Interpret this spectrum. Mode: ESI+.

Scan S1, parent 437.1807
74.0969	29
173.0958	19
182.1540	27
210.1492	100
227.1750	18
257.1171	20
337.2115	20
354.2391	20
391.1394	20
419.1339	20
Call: Mass differences fit C2H6O to 391.1394, C6H12O6 to 257.1171. Small ions: 74.0969 C4H12N+. tR 4.0 min.

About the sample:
Source given for the study: environmental samples
Instrument: Q Exactive HF
Study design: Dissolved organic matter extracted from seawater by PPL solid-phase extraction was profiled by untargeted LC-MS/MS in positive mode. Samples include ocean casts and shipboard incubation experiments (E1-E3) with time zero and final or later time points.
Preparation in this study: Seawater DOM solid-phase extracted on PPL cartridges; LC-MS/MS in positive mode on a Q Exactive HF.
Run details: setting: incubation experiment E1; material: seawater dissolved organic matter; extract: PPL solid-phase extraction; method: LC-MS/MS positive mode, Q Exactive HF
Dataset: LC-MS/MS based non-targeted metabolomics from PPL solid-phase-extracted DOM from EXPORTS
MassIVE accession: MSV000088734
